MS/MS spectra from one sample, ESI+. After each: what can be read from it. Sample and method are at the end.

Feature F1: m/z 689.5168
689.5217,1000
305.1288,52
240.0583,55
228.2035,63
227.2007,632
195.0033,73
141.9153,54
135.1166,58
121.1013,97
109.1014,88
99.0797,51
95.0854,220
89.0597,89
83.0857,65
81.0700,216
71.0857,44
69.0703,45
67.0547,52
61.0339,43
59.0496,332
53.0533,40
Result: Low-mass fragments fit 135.1166 C10H15+, 121.1013 C9H13+, 109.1014 C8H13+, 95.0854 C7H11+, 89.0597 C4H9O2+, 83.0857 C6H11+, 81.0700 C6H9+, 71.0857 C5H11+, 69.0703 C5H9+, 67.0547 C5H7+, 59.0496 C3H7O+. Formula: undetermined. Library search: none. Retention time: 8.9 min.

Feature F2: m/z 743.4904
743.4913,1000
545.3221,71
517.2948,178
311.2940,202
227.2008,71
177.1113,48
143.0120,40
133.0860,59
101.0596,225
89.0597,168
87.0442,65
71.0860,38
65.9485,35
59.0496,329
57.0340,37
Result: Low-mass fragments fit 89.0597 C4H9O2+, 87.0442 C4H7O2+, 71.0860 C5H11+, 59.0496 C3H7O+, 57.0340 C3H5O+. Formula: undetermined. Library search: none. Retention time: 8.9 min.

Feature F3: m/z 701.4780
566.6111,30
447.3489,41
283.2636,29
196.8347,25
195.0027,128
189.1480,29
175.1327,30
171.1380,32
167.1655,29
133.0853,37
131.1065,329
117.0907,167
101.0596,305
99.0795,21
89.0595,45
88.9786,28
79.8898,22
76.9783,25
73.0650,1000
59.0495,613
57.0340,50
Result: Likely formula C36H70O11 ([M+Na]+, ion C36H70NaO11+). Another ion of the same compound would help confirm this. Retention time: 8.9 min.
Assigned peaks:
  131.1065: C7H15O2+
  117.0907: C6H13O2+
  101.0596: C5H9O2+
  89.0595: C4H9O2+
  73.0650: C4H9O+
  59.0495: C3H7O+
  57.0340: C3H5O+

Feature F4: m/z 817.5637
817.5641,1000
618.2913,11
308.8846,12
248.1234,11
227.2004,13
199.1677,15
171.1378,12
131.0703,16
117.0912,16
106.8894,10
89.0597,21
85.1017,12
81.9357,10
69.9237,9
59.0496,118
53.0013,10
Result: [M+Na]+ of C42H82O13; a weak lead is CCCCCCCCCCCC(=O)OCCOCCOCCOCCOCCOCCOCCOCCOCCOCCOC(=O)CCCCCCCCC or something close to it. A better scan would help confirm this. Retention time: 8.9 min.
Assigned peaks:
  817.5641: precursor
  227.2004: C14H27O2+
  171.1378: C10H19O2+
  131.0703: C6H11O3+
  117.0912: C6H13O2+
  89.0597: C4H9O2+
  85.1017: C6H13+
  59.0496: C3H7O+
  53.0013: C3HO+
Candidates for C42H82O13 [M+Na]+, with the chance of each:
  CCCCCCCCCCCC(=O)OCCOCCOCCOCCOCCOCCOCCOCCOCCOCCOC(=O)CCCCCCCCC (59%)
  not listed (41%)

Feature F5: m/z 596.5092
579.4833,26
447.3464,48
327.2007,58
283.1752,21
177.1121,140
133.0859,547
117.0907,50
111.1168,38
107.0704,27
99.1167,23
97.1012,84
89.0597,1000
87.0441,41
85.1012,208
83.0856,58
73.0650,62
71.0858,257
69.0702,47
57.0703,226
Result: [M+NH4]+ of C32H66O8; a weak lead is CCCCCCCCCCCCCCCCCCOCCOCCOCCOCCOCCOCCOCCO or something close to it. Retention time: 9.0 min.
Assigned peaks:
  327.2007: C14H31O8+
  117.0907: C6H13O2+
  97.1012: C7H13+
  87.0441: C4H7O2+
  85.1012: C6H13+
  83.0856: C6H11+
  73.0650: C4H9O+
  71.0858: C5H11+
  69.0702: C5H9+
  57.0703: C4H9+
Candidates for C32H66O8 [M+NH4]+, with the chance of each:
  CCCCCCCCCCCCCCCCCCOCCOCCOCCOCCOCCOCCOCCO (51%)
  not listed (49%)

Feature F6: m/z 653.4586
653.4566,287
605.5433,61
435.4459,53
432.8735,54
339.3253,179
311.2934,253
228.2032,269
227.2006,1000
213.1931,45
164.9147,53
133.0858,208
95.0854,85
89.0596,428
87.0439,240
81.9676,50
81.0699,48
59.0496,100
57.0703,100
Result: Low-mass fragments fit 95.0854 C7H11+, 89.0596 C4H9O2+, 87.0439 C4H7O2+, 59.0496 C3H7O+, 57.0703 C4H9+. Ranked ion formulas (unconfirmed): C37H65O9+ (score 0.18, explains 71%). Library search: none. Retention time: 9.0 min.

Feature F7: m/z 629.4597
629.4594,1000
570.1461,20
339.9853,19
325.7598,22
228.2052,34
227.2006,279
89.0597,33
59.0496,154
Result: [M+Na]+ of C33H66O9; a weak lead is CCCCCCCCCCCC(=O)OCCOCCOCCOCCOCCOCCOCCOCCCCCCC or something close to it. Retention time: 9.0 min.
Assigned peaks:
  629.4594: precursor
  227.2006: C14H27O2+
  59.0496: C3H7O+
Candidates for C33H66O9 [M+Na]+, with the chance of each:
  CCCCCCCCCCCC(=O)OCCOCCOCCOCCOCCOCCOCCOCCCCCCC (61%)
  not listed (39%)

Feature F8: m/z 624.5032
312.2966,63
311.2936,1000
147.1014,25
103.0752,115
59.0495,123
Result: [M+NH4]+ of C33H66O9; a weak lead is CCCCCCCCCCCCCCCCCC(=O)OCCOCCOCCOCCOCCOCCOCCOC or something close to it. Retention time: 9.0 min.
Assigned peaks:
  311.2936: C20H39O2+
  103.0752: C5H11O2+
  59.0495: C3H7O+
Candidates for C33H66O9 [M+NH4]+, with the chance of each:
  CCCCCCCCCCCCCCCCCC(=O)OCCOCCOCCOCCOCCOCCOCCOC (70%)
  not listed (30%)

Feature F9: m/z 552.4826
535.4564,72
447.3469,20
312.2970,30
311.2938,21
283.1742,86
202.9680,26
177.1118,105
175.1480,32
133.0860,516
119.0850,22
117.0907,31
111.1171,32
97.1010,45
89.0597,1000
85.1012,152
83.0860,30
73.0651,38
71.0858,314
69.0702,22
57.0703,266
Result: [M+NH4]+ of C30H62O7; a weak lead is CCCCCCCCCCCCCCCCCCOCCOCCOCCOCCOCCOCCO or something close to it. Retention time: 9.0 min.
Assigned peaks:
  535.4564: C30H63O7+ (NH3 lost)
  283.1742: C12H27O7+
  97.1010: C7H13+
  85.1012: C6H13+
  71.0858: C5H11+
  57.0703: C4H9+
Candidates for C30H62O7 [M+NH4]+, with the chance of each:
  CCCCCCCCCCCCCCCCCCOCCOCCOCCOCCOCCOCCO (67%)
  not listed (33%)

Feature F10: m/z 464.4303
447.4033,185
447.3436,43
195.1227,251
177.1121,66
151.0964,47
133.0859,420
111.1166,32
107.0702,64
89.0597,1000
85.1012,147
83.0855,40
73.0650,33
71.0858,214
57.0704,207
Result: [M+NH4]+ of C26H54O5; a weak lead is 2-[2-[2-(2-octadecoxyethoxy)ethoxy]ethoxy]ethanol, CCCCCCCCCCCCCCCCCCOCCOCCOCCOCCO or something close to it. Retention time: 9.0 min.
Assigned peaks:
  447.4033: C26H55O5+ (NH3 lost)
  195.1227: C8H19O5+
  151.0964: C6H15O4+
  107.0702: C4H11O3+
  85.1012: C6H13+
  83.0855: C6H11+
  71.0858: C5H11+
  57.0704: C4H9+
Candidates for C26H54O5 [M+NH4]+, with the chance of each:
  2-[2-[2-(2-octadecoxyethoxy)ethoxy]ethoxy]ethanol, CCCCCCCCCCCCCCCCCCOCCOCCOCCOCCO (68%)
  not listed (32%)

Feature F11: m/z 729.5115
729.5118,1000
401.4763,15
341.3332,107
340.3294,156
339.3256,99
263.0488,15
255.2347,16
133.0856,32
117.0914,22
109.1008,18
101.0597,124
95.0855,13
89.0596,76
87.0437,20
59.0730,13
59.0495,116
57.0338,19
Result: Likely formula C38H74O11 ([M+Na]+, ion C38H74NaO11+). Another ion of the same compound would help confirm this. Retention time: 9.1 min.
Assigned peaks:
  729.5118: precursor
  339.3256: C22H43O2+
  117.0914: C6H13O2+
  109.1008: C8H13+
  101.0597: C5H9O2+
  95.0855: C7H11+
  87.0437: C4H7O2+
  59.0495: C3H7O+
  57.0338: C3H5O+

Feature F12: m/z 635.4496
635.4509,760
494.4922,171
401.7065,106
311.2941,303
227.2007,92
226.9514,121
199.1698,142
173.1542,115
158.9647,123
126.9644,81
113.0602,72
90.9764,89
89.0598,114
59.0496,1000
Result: Low-mass fragments fit 173.1542 C10H21O2+, 113.0602 C6H9O2+, 89.0598 C4H9O2+, 59.0496 C3H7O+. Formula: undetermined. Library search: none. Retention time: 9.1 min.

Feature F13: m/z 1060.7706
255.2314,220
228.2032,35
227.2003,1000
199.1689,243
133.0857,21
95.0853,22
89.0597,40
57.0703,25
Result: Likely formula C54H106O18 ([M+NH4]+, ion C54H110NO18+). Retention time: 9.1 min.
Assigned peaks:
  255.2314: C16H31O2+
  227.2003: C14H27O2+
  199.1689: C12H23O2+
  89.0597: C4H9O2+
Candidates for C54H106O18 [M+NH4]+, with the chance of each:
  CCCCCCCCCCCC(=O)OCCOCCOCCOCCOCCOCCOCCOCCOCCOCCOCCOCCOCCOCCOCCOC(=O)CCCCCCCCCCC (in silico) (12%)
  CCCCCCCCCCCCCC(=O)OCCOCCOCCOCCOCCOCCOCCOCCOCCOCCOCCOCCOCCOCCOCCOC(=O)CCCCCCCCC (in silico) (5%)
  not listed (83%)

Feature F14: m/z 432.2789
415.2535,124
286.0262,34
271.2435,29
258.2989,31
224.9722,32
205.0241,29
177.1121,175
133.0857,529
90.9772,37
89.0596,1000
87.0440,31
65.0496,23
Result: Likely Nonaethylene glycol, OCCOCCOCCOCCOCCOCCOCCOCCOCCO (C18H38O10, [M+NH4]+). Retention time: 9.2 min.
Assigned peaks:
  415.2535: C18H39O10+ (NH3 lost)
  177.1121: C8H17O4+
  89.0596: C4H9O2+
Candidates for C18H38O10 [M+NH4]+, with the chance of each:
  Nonaethylene glycol, OCCOCCOCCOCCOCCOCCOCCOCCOCCO (87%)
  not listed (13%)

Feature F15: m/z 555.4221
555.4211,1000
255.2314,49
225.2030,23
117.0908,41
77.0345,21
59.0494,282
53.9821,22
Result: Likely formula C30H60O7 ([M+Na]+, ion C30H60NaO7+). Another ion of the same compound would help confirm this. Retention time: 9.2 min.
Assigned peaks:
  555.4211: precursor
  255.2314: C16H31O2+
  117.0908: C6H13O2+
  59.0494: C3H7O+

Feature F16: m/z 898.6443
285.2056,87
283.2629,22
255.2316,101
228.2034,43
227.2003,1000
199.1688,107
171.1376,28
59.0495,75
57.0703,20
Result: Best ion formula, uncertain: C46H92NO15+. Retention time: 9.2 min.
Assigned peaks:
  285.2056: C16H29O4+
  255.2316: C16H31O2+
  227.2003: C14H27O2+
  199.1688: C12H23O2+
  59.0495: C3H7O+

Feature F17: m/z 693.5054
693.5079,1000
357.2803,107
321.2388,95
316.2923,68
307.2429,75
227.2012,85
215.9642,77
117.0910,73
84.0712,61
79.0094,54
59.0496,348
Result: Low-mass fragments fit 117.0910 C6H13O2+, 59.0496 C3H7O+. Formula: undetermined. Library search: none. Retention time: 9.2 min.

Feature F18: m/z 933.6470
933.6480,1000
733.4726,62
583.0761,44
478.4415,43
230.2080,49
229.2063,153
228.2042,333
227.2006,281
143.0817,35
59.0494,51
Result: Best ion formula, uncertain: C48H94NaO15+. Retention time: 9.2 min.

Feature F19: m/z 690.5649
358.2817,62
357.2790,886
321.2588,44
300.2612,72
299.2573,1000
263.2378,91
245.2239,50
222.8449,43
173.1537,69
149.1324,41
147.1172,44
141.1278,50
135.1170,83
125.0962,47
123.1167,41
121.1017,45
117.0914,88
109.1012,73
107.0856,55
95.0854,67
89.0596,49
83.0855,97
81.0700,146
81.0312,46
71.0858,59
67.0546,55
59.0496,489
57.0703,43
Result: [M+NH4]+ of C42H72O6; probably CCCCCCCCC=CCCCCCCCC(=O)OC1CCC2(C)C(C1)CC(O)C1C2CC(O)C2(C)C(C(C)CCC(=O)O)CCC12 or a near isomer. A better scan would help confirm this. Retention time: 9.3 min.
Assigned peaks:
  357.2790: C24H37O2+
  321.2588: C24H33+
  299.2573: C18H35O3+
  263.2378: C18H31O+
  173.1537: C10H21O2+
  149.1324: C11H17+
  147.1172: C11H15+
  141.1278: C9H17O+
  135.1170: C10H15+
  125.0962: C8H13O+
  123.1167: C9H15+
  121.1017: C9H13+
  117.0914: C6H13O2+
  109.1012: C8H13+
  107.0856: C8H11+
  95.0854: C7H11+
  83.0855: C6H11+
  81.0700: C6H9+
  71.0858: C5H11+
  67.0546: C5H7+
  59.0496: C3H7O+
  57.0703: C4H9+
Candidates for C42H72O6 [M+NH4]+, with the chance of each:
  CCCCCCCCC=CCCCCCCCC(=O)OC1CCC2(C)C(C1)CC(O)C1C2CC(O)C2(C)C(C(C)CCC(=O)O)CCC12 (20%)
  not listed (80%)

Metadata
Source: Homo sapiens
Acquired on: Q Exactive
Study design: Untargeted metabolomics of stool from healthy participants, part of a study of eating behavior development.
Extract: ethanol-water (9:1)
Material: stool
Clinical group: healthy
Method: C18 RP-UHPLC, Q Exactive, positive mode
Study: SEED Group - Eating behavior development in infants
Keywords: Metabolomics
